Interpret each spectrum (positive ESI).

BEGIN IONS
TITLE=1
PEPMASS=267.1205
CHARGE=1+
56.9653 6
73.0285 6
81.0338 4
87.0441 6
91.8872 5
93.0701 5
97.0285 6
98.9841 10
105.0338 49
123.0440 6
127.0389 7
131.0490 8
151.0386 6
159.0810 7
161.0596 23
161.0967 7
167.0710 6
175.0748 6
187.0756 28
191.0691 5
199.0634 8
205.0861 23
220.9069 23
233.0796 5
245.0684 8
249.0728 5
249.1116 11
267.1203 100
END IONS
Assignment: Low-mass fragments fit 93.0701 C7H9+, 87.0441 C4H7O2+, 73.0285 C3H5O2+. Retention time: 2.1 min.

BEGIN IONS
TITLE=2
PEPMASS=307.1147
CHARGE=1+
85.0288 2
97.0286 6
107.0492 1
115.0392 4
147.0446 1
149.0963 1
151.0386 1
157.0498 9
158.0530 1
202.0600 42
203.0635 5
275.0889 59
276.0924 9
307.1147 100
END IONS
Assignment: Likely formula C14H20O6 ([M+Na]+, ion C14H20NaO6+). Retention time: 2.1 min.
Peaks:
  m/z 307.1147 precursor
  m/z 275.0889 C13H16NaO5+ (loss of CH4O)
  m/z 202.0600 C10H11NaO3+•
  m/z 157.0498 C7H9O4+
  m/z 115.0392 C5H7O3+
  m/z 97.0286 C5H5O2+

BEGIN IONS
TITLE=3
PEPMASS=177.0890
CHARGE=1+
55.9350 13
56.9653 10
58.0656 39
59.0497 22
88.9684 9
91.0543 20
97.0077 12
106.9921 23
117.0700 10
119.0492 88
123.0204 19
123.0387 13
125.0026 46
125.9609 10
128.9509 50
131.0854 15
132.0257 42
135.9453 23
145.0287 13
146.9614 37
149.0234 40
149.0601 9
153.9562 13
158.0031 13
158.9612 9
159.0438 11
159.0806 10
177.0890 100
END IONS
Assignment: Low-mass fragments fit 131.0854 C10H11+, 59.0497 C3H7O+, 58.0656 C3H8N+. Retention time: 2.1 min.

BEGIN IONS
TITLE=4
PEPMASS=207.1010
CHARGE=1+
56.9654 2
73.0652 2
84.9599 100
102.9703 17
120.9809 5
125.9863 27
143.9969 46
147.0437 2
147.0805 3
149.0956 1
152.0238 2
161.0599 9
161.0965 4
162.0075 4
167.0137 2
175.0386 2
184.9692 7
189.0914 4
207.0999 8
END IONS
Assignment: Best ion formula, uncertain: C12H15O3+. This spectrum alone may not be enough to confirm it. Some main peaks are unassigned, so the spectrum may be mixed. Retention time: 2.1 min.

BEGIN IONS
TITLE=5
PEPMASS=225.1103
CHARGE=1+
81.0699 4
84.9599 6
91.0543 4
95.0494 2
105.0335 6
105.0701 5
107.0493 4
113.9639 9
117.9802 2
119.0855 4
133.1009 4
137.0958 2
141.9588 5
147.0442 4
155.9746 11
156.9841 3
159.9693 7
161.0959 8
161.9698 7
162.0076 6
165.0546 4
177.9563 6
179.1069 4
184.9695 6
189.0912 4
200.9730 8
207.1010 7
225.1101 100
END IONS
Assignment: The ion is C10H18NaO4+. This ion alone may not settle the call. Retention time: 2.1 min.

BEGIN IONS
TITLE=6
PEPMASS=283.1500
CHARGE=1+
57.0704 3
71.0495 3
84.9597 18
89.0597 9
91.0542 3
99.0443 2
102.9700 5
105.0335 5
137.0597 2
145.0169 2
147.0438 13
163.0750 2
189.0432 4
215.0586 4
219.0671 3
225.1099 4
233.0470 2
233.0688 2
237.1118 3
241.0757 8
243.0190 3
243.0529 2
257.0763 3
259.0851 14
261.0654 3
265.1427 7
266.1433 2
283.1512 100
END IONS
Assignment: Best ion formula, uncertain: C13H24NaO5+. This spectrum alone may not be enough to confirm it. Retention time: 2.1 min.

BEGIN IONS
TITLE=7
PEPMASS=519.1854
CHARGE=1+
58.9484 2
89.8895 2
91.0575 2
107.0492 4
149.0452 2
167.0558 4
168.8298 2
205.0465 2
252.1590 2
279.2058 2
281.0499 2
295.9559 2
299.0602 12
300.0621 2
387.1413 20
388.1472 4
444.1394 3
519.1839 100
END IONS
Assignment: The ion is C26H31O11+. A better scan would help confirm this. Retention time: 2.1 min.
Peaks:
  m/z 519.1839 precursor
  m/z 444.1394 C23H24O9+•
  m/z 387.1413 C21H23O7+
  m/z 299.0602 C9H15O11+
  m/z 281.0499 C9H13O10+
  m/z 167.0558 C5H11O6+
  m/z 149.0452 C5H9O5+
  m/z 107.0492 C7H7O+

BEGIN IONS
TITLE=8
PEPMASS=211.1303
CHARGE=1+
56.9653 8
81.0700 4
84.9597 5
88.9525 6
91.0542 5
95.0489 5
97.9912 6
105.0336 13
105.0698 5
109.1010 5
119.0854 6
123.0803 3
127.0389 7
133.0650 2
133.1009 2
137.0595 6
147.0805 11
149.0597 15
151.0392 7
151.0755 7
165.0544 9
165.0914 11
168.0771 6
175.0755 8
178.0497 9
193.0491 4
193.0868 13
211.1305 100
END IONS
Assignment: Best ion formula, uncertain: C10H20NaO3+. This spectrum alone may not be enough to confirm it. Retention time: 2.1 min.

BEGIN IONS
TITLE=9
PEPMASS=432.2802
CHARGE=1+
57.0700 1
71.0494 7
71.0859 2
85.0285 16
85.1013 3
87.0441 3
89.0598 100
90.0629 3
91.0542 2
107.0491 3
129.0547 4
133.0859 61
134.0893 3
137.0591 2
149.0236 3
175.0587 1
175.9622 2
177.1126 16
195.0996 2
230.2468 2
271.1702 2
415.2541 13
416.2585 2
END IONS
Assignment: [M+NH4]+ of C18H38O10, probably Nonaethylene glycol, OCCOCCOCCOCCOCCOCCOCCOCCOCCO. Retention time: 2.1 min.
Peaks:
  m/z 415.2541 C18H39O10+ (loss of NH3)
  m/z 177.1126 C8H17O4+ from *CCOCCOCCOCCO
  m/z 133.0859 C6H13O3+ from *CCOCCOCCO
  m/z 89.0598 C4H9O2+ from *CCOCCO
  m/z 85.0285 C4H5O2+
  m/z 71.0494 C4H7O+
Structure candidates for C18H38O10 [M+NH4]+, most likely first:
  Nonaethylene glycol, OCCOCCOCCOCCOCCOCCOCCOCCOCCO (85%)
  none of these (15%)

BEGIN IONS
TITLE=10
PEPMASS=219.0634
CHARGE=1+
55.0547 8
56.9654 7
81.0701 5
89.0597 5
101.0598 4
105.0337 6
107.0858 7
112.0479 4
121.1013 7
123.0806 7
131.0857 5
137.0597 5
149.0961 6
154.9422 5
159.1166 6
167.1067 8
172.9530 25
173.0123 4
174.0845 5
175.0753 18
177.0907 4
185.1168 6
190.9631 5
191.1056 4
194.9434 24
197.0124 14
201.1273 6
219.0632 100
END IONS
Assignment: Best ion formula, uncertain: C10H12NaO4+. This ion alone may not settle the call. Retention time: 2.1 min.

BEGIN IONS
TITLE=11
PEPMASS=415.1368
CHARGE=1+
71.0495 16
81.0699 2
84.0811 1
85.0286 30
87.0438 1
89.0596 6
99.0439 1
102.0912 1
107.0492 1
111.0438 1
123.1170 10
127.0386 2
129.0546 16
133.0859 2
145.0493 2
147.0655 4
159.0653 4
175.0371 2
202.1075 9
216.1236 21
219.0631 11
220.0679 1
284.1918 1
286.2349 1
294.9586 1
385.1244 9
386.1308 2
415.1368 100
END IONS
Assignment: Best ion formula, uncertain: C20H24NaO8+. A better scan would help confirm this. Retention time: 2.1 min.
Peaks:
  m/z 415.1368 precursor
  m/z 385.1244 C19H22NaO7+ (loss of CH2O)
  m/z 219.0631 C10H12NaO4+
  m/z 175.0371 C8H8NaO3+
  m/z 159.0653 C7H11O4+
  m/z 147.0655 C6H11O4+
  m/z 145.0493 C6H9O4+
  m/z 133.0859 C6H13O3+
  m/z 129.0546 C6H9O3+
  m/z 127.0386 C6H7O3+
  m/z 123.1170 C9H15+
  m/z 107.0492 C7H7O+
  m/z 99.0439 C5H7O2+
  m/z 89.0596 C4H9O2+
  m/z 85.0286 C4H5O2+
  m/z 81.0699 C6H9+
  m/z 71.0495 C4H7O+

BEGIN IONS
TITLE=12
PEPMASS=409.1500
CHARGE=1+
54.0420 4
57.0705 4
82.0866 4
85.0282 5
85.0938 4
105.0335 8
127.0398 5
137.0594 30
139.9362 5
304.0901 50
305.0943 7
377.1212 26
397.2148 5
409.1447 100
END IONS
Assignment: Low-mass fragments fit 127.0398 C6H7O3+, 85.0282 C4H5O2+, 57.0705 C4H9+. Retention time: 2.1 min.

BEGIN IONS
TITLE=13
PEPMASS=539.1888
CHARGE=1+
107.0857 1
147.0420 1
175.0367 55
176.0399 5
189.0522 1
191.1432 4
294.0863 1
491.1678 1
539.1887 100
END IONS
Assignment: Best ion formula, uncertain: C27H32NaO10+. Retention time: 2.2 min.
Peaks:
  m/z 539.1887 precursor
  m/z 191.1432 C13H19O+
  m/z 175.0367 C8H8NaO3+
Structure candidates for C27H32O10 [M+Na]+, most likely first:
  COc1cc(C(O)C(CO)Oc2ccc(C(O)C(CO)c3ccc(O)c(OC)c3)cc2OC)ccc1O (29%)
  none of these (71%)

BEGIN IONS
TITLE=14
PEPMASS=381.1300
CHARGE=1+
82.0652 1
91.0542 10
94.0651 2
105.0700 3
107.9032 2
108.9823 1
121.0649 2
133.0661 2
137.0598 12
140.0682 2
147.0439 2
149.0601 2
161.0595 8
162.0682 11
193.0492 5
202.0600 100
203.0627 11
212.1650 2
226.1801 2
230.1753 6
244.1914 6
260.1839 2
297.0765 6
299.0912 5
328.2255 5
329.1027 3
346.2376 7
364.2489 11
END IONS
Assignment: Best ion formula, uncertain: C20H22NaO6+. Retention time: 2.2 min.
Peaks:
  m/z 297.0765 C17H13O5+ (loss of C3H9NaO)
  m/z 202.0600 C10H11NaO3+•
  m/z 193.0492 C10H9O4+
  m/z 162.0682 C10H10O2+•
  m/z 161.0595 C10H9O2+
  m/z 137.0598 C8H9O2+
  m/z 91.0542 C7H7+

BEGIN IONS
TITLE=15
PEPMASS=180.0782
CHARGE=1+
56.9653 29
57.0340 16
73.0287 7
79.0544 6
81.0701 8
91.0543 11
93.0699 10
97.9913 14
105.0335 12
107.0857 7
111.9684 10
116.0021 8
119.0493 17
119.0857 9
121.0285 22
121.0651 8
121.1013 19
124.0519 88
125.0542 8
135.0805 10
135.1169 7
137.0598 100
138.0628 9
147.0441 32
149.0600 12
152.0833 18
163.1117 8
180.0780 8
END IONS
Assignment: Likely formula C8H9N3O2 ([M+H]+, ion C8H10N3O2+). Retention time: 2.2 min.

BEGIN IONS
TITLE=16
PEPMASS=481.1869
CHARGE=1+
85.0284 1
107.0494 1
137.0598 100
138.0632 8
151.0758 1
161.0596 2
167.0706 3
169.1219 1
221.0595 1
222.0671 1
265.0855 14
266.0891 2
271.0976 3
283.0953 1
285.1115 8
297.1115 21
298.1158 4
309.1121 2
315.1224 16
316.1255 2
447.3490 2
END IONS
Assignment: Best ion formula, uncertain: C27H29O8+. Retention time: 2.2 min.
Peaks:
  m/z 315.1224 C18H19O5+
  m/z 297.1115 C18H17O4+
  m/z 285.1115 C17H17O4+
  m/z 265.0855 C17H13O3+
  m/z 137.0598 C8H9O2+

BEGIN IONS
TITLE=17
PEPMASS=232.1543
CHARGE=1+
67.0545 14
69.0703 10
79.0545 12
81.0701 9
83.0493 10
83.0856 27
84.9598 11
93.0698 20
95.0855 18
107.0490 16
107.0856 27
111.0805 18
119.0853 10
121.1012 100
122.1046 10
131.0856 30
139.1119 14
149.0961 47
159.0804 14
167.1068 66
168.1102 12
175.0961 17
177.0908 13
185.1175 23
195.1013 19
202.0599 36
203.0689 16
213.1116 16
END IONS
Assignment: Likely formula C11H18O4 ([M+NH4]+, ion C11H22NO4+). Retention time: 2.2 min.
Peaks:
  m/z 185.1175 C10H17O3+ (loss of CH5NO)
  m/z 175.0961 C8H15O4+ (loss of C3H7N)
  m/z 167.1068 C10H15O2+ (loss of CH7NO2)
  m/z 149.0961 C10H13O+ (loss of CH9NO3)
  m/z 139.1119 C9H15O+ (loss of C2H7NO3)
  m/z 131.0856 C10H11+
  m/z 121.1012 C9H13+
  m/z 119.0853 C9H11+
  m/z 111.0805 C7H11O+
  m/z 107.0856 C8H11+
  m/z 107.0490 C7H7O+
  m/z 95.0855 C7H11+
  m/z 93.0698 C7H9+
  m/z 83.0856 C6H11+
  m/z 83.0493 C5H7O+
  m/z 81.0701 C6H9+
  m/z 79.0545 C6H7+
  m/z 69.0703 C5H9+
  m/z 67.0545 C5H7+

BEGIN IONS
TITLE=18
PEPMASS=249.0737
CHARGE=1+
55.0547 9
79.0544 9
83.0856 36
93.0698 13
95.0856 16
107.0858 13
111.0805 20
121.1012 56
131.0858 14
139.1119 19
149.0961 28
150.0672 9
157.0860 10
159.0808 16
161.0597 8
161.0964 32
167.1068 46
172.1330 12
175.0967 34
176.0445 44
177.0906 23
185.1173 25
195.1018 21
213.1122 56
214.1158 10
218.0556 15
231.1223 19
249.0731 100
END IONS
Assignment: Best ion formula, uncertain: C11H14NaO5+. A better scan would help confirm this. Retention time: 2.2 min.
Peaks:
  m/z 249.0731 precursor
  m/z 218.0556 C10H11NaO4+•
  m/z 176.0445 C8H9NaO3+•
  m/z 161.0597 C10H9O2+ (loss of CH5NaO3)
  m/z 157.0860 C8H13O3+ (loss of C3HNaO2)
  m/z 150.0672 C9H10O2+•
  m/z 131.0858 C10H11+
  m/z 121.1012 C9H13+
  m/z 111.0805 C7H11O+
  m/z 107.0858 C8H11+
  m/z 95.0856 C7H11+
  m/z 93.0698 C7H9+
  m/z 83.0856 C6H11+
  m/z 79.0544 C6H7+
  m/z 55.0547 C4H7+

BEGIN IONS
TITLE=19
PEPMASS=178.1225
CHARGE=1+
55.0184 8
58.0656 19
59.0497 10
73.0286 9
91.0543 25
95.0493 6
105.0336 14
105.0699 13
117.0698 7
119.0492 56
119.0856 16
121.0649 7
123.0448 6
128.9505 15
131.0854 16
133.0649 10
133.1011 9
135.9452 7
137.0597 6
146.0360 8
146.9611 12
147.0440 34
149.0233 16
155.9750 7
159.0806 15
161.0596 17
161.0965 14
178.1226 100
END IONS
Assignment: Likely formula C11H15NO ([M+H]+, ion C11H16NO+). Retention time: 2.2 min.
Peaks:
  m/z 178.1226 precursor
  m/z 161.0965 C11H13O+ (loss of NH3)
  m/z 133.1011 C10H13+ (loss of CH3NO)
  m/z 133.0649 C9H9O+ (loss of C2H7N)
  m/z 131.0854 C10H11+ (loss of CH5NO)
  m/z 121.0649 C8H9O+ (loss of C3H7N)
  m/z 119.0856 C9H11+ (loss of C2H5NO)
  m/z 119.0492 C8H7O+ (loss of C3H9N)
  m/z 117.0698 C9H9+ (loss of C2H7NO)
  m/z 105.0699 C8H9+ (loss of C3H7NO)
  m/z 105.0336 C7H5O+ (loss of C4H11N)
  m/z 95.0493 C6H7O+ (loss of C5H9N)
  m/z 91.0543 C7H7+ (loss of C4H9NO)
  m/z 59.0497 C3H7O+
  m/z 58.0656 C3H8N+
  m/z 55.0184 C3H3O+
Structure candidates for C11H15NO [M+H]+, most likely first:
  NCC1c2occc2CCC12CC2 (7%)
  MMAI, COc1cc2c(cc1C)CC(N)C2 (6%)
  NCC1c2ccoc2CCC12CC2 (3%)
  none of these (84%)

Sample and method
Mass spectrometer: Q Exactive
Study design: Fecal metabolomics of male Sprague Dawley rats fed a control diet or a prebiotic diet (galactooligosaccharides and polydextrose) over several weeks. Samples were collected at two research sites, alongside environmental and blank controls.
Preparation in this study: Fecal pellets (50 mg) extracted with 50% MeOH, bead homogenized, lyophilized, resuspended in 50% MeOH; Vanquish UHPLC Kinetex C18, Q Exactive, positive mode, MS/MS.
Sample metadata: material: bedding; run type: medium control
Data set: ONR RatStudy
